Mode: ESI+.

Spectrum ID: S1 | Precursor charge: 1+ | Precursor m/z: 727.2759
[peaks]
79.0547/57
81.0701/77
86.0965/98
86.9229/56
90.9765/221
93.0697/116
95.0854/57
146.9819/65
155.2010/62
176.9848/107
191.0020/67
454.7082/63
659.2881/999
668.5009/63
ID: Small ions: 95.0854 C7H11+, 93.0697 C7H9+, 86.0965 C5H12N+, 81.0701 C6H9+, 79.0547 C6H7+. No confident formula. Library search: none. tR 11.7 min.

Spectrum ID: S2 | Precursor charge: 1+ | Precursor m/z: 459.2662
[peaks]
93.0697/38
119.0854/38
131.0489/50 C9H7O+
165.0911/144
175.0146/44 C6H8O4P+
221.8109/37
229.0966/40
263.0471/102 C13H12O4P+
278.7784/38
291.0778/820 C15H16O4P+
347.1403/504 C19H24O4P+
373.8038/41
403.2033/999 C23H32O4P+
459.2640/148 C27H40O4P+ precursor
ID: Tentative composition C27H40O4P+. (p = 0.54). tR 12.4 min.

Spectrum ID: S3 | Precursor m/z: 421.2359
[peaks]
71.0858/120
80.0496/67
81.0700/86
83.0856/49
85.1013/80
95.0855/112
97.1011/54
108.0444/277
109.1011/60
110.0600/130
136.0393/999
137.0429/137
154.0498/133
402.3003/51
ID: Small ions: 154.0498 C7H8NO3+, 110.0600 C6H8NO+, 109.1011 C8H13+, 108.0444 C6H6NO+, 97.1011 C7H13+, 95.0855 C7H11+, 85.1013 C6H13+, 81.0700 C6H9+, 80.0496 C5H6N+, 71.0858 C5H11+. No confident formula. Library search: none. tR 12.5 min.

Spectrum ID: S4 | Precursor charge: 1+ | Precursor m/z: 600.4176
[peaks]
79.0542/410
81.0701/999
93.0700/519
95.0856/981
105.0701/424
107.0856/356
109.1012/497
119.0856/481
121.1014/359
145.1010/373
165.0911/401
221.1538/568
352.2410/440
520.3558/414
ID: Small ions: 165.0911 C10H13O2+, 145.1010 C11H13+, 119.0856 C9H11+, 109.1012 C8H13+, 107.0856 C8H11+, 105.0701 C8H9+, 95.0856 C7H11+, 93.0700 C7H9+, 81.0701 C6H9+, 79.0542 C6H7+. Formula candidates: C36H59NO4P+ 0.25. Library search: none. tR 12.9 min.

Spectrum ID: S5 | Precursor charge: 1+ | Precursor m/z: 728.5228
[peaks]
79.0544/180 C6H7+
81.0701/604 C6H9+
91.0544/97 C7H7+
93.0701/75 C7H9+
95.0855/400 C7H11+
109.1012/159 C8H13+
119.0857/86 C9H11+
145.9863/71
224.9049/64
351.6549/71
365.2836/95 C26H37O+
513.5982/75
599.5024/999 C39H67O4+
701.4346/90
ID: Tentatively CCCCCC=CCC=CCCCCCCCC(=O)OCC(COP(=O)(O)OC)OC(=O)CCCCCCCC=CCC=CCCCCC or a related isomer (C40H71O8P, [M+NH4]+). (p = 0.70). tR 12.8 min.
Ranked candidates for C40H71O8P [M+NH4]+: CCCCCC=CCC=CCCCCCCCC(=O)OCC(COP(=O)(O)OC)OC(=O)CCCCCCCC=CCC=CCCCCC: 0.70; CCC=CCC=CCC=CCCCCCCCCCC(=O)OC(COC(=O)CCCCCCCC=CCCCCCC)COP(=O)(O)OC: 0.03; other: 0.27

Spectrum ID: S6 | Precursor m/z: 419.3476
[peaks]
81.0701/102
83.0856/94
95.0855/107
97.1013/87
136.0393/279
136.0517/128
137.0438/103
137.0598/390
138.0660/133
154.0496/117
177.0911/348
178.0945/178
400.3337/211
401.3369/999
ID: Precursor loses H2O to 401.3369. Formula candidates: C22H47N2O5+ 0.76. The first would be C22H46N2O5 as [M+H]+. Under C22H47N2O5+: assigned ions: 401.3369 C22H45N2O4+, 177.0911 C11H13O2+, 154.0496 C7H8NO3+, 137.0598 C8H9O2+, 136.0393 C7H6NO2+, 97.1013 C7H13+, 95.0855 C7H11+, 83.0856 C6H11+, 81.0701 C6H9+. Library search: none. tR 11.7 min.

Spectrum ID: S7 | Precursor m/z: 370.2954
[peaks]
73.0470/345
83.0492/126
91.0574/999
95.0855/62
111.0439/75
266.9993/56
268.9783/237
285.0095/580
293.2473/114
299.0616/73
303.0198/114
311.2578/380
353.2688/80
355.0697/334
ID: Likely siloxane background ion. (p = 0.95). tR 11.9 min.

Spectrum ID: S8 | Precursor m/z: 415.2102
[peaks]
91.0542/60 C7H7+
107.0854/46 C8H11+
109.1014/40
119.0855/999 C9H11+
121.1009/69
125.0961/47 C8H13O+
133.1011/39
147.1169/73 C11H15+
149.0959/97 C10H13O+
150.0994/55
157.1011/103 C12H13+
159.1171/59 C12H15+
253.1949/201 C19H25+
271.2057/308 C19H27O+
ID: Tentative composition C24H31O6+. (p = 0.81). tR 11.8 min.

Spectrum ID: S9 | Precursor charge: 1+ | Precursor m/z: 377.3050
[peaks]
72.9372/63
81.0701/96 C6H9+
90.9475/57
95.0856/103 C7H11+
107.0855/42 C8H11+
109.0648/111 C7H9O+
109.1012/46 C8H13+
123.0803/194 C8H11O+
179.1430/999 C12H19O+
252.0797/42
331.2622/66 C22H35O2+
336.1778/188
354.1958/66
377.3051/861 C24H41O3+ precursor
ID: Likely formula C24H40O3 ([M+H]+, ion C24H41O3+). Class: Fatty Acyls. (p = 0.82). tR 11.7 min.
Ranked candidates for C24H40O3 [M+H]+: CCCCCc1oc(C=CCCCCCCCCC(=O)OCC)c(C)c1C (in silico): 0.16; other: 0.84

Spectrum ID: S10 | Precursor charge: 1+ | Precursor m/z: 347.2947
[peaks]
79.0544/354 C6H7+
81.0701/999 C6H9+
91.0542/227 C7H7+
93.0699/559 C7H9+
95.0855/849 C7H11+
105.0698/202 C8H9+
107.0855/397 C8H11+
109.1012/384 C8H13+
119.0853/188 C9H11+
121.1012/540
133.1012/209 C10H13+
135.1169/302
147.1167/193 C11H15+
287.2732/239 C21H35+
ID: A weak lead: FA 23:4, C23H38O2, [M+H]+. (p = 0.69). tR 11.8 min.

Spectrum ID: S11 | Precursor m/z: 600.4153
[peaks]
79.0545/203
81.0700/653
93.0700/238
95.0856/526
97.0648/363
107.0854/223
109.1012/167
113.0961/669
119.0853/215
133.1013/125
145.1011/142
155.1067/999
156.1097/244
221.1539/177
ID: Small ions: 155.1067 C9H15O2+, 145.1011 C11H13+, 133.1013 C10H13+, 119.0853 C9H11+, 113.0961 C7H13O+, 109.1012 C8H13+, 107.0854 C8H11+, 97.0648 C6H9O+, 95.0856 C7H11+, 93.0700 C7H9+, 81.0700 C6H9+, 79.0545 C6H7+. No confident formula. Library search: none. tR 12.5 min.

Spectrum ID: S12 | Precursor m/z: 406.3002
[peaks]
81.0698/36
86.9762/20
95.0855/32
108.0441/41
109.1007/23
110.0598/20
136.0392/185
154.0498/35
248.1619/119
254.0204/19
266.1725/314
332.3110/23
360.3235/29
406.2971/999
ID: Small ions: 154.0498 C7H8NO3+, 110.0598 C6H8NO+, 109.1007 C8H13+, 108.0441 C6H6NO+, 95.0855 C7H11+, 81.0698 C6H9+. No confident formula. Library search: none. tR 11.9 min.

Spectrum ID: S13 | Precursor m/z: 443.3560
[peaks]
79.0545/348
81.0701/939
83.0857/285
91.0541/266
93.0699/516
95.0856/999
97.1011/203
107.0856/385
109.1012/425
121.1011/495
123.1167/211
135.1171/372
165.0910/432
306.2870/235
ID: Likely formula C25H44O5 ([M+NH4]+, ion C25H48NO5+). What was isolated is the M+1 isotope of that ion. (p = 0.86). tR 11.8 min.

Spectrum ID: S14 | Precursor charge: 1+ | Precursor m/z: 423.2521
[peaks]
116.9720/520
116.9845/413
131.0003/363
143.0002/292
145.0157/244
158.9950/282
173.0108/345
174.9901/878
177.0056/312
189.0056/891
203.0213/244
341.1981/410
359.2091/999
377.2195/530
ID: No confident formula. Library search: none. tR 12.8 min.

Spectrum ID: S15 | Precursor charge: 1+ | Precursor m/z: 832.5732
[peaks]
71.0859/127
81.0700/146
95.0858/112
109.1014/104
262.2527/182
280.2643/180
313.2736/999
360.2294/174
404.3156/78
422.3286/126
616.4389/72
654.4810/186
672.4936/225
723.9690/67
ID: Small ions: 109.1014 C8H13+, 95.0858 C7H11+, 81.0700 C6H9+, 71.0859 C5H11+. No confident formula. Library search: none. tR 12.9 min.

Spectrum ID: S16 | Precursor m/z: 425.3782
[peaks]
81.0700/204 C6H9+
93.0699/123 C7H9+
95.0856/289 C7H11+
107.0854/142 C8H11+
109.1011/203 C8H13+
119.0856/136 C9H11+
121.1011/168
123.1168/127 C9H15+
133.1012/123 C10H13+
135.1169/192
144.0808/999
147.1167/142 C11H15+
149.1323/134 C11H17+
161.1320/125 C12H17+
ID: Composition C30H49O+; not identified further. (p = 0.97). tR 12.5 min.

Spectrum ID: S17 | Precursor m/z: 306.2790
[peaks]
72.0813/36 C4H10N+
79.0544/59 C6H7+
81.0337/126 C5H5O+
81.0699/32 C6H9+
90.9766/141
93.0695/31 C7H9+
95.0857/56 C7H11+
97.1013/49 C7H13+
98.0601/144 C5H8NO+
105.0703/28 C8H9+
141.8873/32
306.2792/999 C20H36NO+ precursor
ID: A weak lead: FA 16:2 amide of pyrrolidine, C20H35NO, [M+H]+. (p = 0.73). tR 12.0 min.

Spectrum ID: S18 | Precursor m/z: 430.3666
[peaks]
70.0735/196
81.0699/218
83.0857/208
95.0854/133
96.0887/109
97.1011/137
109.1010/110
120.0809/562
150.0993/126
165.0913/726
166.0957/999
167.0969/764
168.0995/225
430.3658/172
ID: Small ions: 165.0913 C10H13O2+, 120.0809 C8H10N+, 109.1010 C8H13+, 97.1011 C7H13+, 95.0854 C7H11+, 83.0857 C6H11+, 81.0699 C6H9+. Possible markers: 120.0809 (phenylalanine immonium). No confident formula. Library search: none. tR 11.5 min.

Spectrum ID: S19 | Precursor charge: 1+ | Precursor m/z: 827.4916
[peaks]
73.0287/84 C3H5O2+
79.0542/80 C6H7+
81.0699/91 C6H9+
85.0281/70 C4H5O2+
93.0700/74 C7H9+
97.0284/70 C5H5O2+
97.1013/53 C7H13+
105.0696/51 C8H9+
107.0856/66 C8H11+
212.9474/46
323.6540/47
519.2927/165 C27H44NaO8+
549.2627/197
827.4915/999 C45H72NaO12+ precursor
ID: Likely formula C45H72O12 ([M+Na]+, ion C45H72NaO12+). Another ion of the same compound would help confirm this. (p = 0.70). tR 11.5 min.

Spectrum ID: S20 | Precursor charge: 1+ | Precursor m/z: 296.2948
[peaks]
71.0858/140 C5H11+
81.0700/105 C6H9+
83.0857/132 C6H11+
93.0697/93 C7H9+
95.0857/65 C7H11+
97.1011/97 C7H13+
100.0757/120 C5H10NO+
109.1015/67 C8H13+
114.0913/214 C6H12NO+
121.1008/66
128.1068/155 C7H14NO+
142.1226/118 C8H16NO+
156.1379/70 C9H18NO+
296.2945/999 C19H38NO+ precursor
ID: Composition C19H38NO+; not identified further. (p = 0.99). tR 11.5 min.

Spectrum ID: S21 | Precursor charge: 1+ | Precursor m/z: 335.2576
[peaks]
79.0544/290 C6H7+
81.0701/601 C6H9+
91.0542/148 C7H7+
93.0699/358 C7H9+
95.0855/681 C7H11+
105.0699/150 C8H9+
107.0855/178 C8H11+
109.1012/203 C8H13+
119.0855/134 C9H11+
121.1011/151
135.1167/110
149.1321/114 C11H17+
261.2223/103
335.2571/999 C21H35O3+ precursor
ID: A weak lead: MG 18:3, C21H36O4, [M+H-H2O]+. (p = 0.68). tR 11.6 min.

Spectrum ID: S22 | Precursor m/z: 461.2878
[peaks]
81.0699/124 C6H9+
91.0541/60 C7H7+
95.0856/96 C7H11+
109.1014/75 C8H13+
119.0855/60 C9H11+
137.0955/57 C9H13O+
164.0825/180 C10H12O2+•
165.0910/999 C10H13O2+
166.0942/134
401.2656/301 C23H38NaO4+
415.3498/57
442.3426/65
443.3486/104
461.2872/917 C25H42NaO6+ precursor
ID: Likely formula C25H42O6 ([M+Na]+, ion C25H42NaO6+). This scan alone may not settle the call. (p = 0.89). tR 12.3 min.

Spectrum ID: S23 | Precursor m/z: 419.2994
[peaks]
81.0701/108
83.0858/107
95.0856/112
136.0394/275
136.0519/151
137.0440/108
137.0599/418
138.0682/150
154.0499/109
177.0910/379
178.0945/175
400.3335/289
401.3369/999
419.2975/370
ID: Small ions: 154.0499 C7H8NO3+, 137.0599 C8H9O2+, 95.0856 C7H11+, 83.0858 C6H11+, 81.0701 C6H9+. No confident formula. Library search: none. tR 11.7 min.

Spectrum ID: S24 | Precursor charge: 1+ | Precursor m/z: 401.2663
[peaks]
81.0698/67 C6H9+
83.0856/52 C6H11+
93.0698/33 C7H9+
121.1008/35
133.1014/44 C10H13+
143.0857/38 C11H11+
149.0961/576 C10H13O+
184.8885/43
256.7766/34
281.1516/41
383.3310/101
390.1784/38
401.2660/999 C23H38NaO4+ precursor
ID: Likely formula C23H38O4 ([M+Na]+, ion C23H38NaO4+). Another ion of the same compound would help confirm this. (p = 0.83). tR 12.2 min.

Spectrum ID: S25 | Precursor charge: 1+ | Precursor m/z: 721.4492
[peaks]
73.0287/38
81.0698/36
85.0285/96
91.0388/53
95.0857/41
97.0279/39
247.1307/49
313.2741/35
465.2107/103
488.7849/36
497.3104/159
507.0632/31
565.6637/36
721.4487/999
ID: Small ions: 95.0857 C7H11+, 91.0388 C3H7O3+, 85.0285 C4H5O2+, 81.0698 C6H9+, 73.0287 C3H5O2+. Formula candidates: C38H66NaO11+ 0.11. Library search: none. tR 11.8 min.

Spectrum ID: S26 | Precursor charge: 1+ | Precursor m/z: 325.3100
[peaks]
79.0544/393 C6H7+
81.0700/645 C6H9+
83.0857/276 C6H11+
87.0442/999 C4H7O2+
93.0700/518 C7H9+
95.0855/673 C7H11+
97.1013/211 C7H13+
107.0856/330 C8H11+
109.1011/378 C8H13+
121.1013/672
135.1168/495
149.1325/148 C11H17+
289.2897/231 C21H37+
325.3119/325 C21H41O2+ precursor
ID: A weak lead: FA 21:1, C21H40O2, [M+H]+. (p = 0.68). tR 11.5 min.

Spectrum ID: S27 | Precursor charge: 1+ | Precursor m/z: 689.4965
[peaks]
118.9455/44
127.9473/39
300.9743/44
353.2302/183 C18H34NaO5+
409.2548/131 C21H38NaO6+
538.9062/46
600.6161/56
689.4970/999 C39H70NaO8+ precursor
ID: Likely formula C39H70O8 ([M+Na]+, ion C39H70NaO8+). This scan alone may not settle the call. (p = 0.89). tR 12.0 min.

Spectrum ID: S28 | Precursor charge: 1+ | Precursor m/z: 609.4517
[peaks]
79.0544/624 C6H7+
81.0701/763 C6H9+
91.0542/779 C7H7+
93.0699/758 C7H9+
95.0854/491 C7H11+
105.0699/763 C8H9+
107.0855/502 C8H11+
119.0855/505 C9H11+
131.0855/438 C10H11+
133.1012/509 C10H13+
145.1013/264 C11H13+
219.1742/999 C15H23O+
275.2008/719 C18H27O2+
609.4536/599 C39H61O5+ precursor
ID: Tentative composition C39H61O5+. tR 12.2 min.

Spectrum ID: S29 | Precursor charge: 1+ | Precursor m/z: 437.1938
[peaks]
79.8797/23
81.0702/34 C6H9+
83.0861/23 C6H11+
112.9998/204
128.9944/28
169.0263/179 C9H6NaO2+
303.1219/33 C17H19O5+
437.1931/999 C24H30NaO6+ precursor
ID: Tentative composition C24H30NaO6+. This scan alone may not settle the call. (p = 0.78). tR 12.1 min.
Ranked candidates for C24H30O6 [M+Na]+: Eplerenone, COC(=O)C1CC2=CC(=O)CCC2(C)C23OC2CC2(C)C(CCC24CCC(=O)O4)C13: 0.10; other: 0.90

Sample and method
Organisms in the study include: Homo sapiens, Solanum lycopersicum
Acquired on: Q Exactive
Sample metadata: extract: 70/30 methanol/water, SPE; group: mixture percent fecal 1_fecal 2_tomato_serum: 20_20_40_20; method: C18-polar chromatography, positive mode, Q Exactive; material: mixture of extracts
Data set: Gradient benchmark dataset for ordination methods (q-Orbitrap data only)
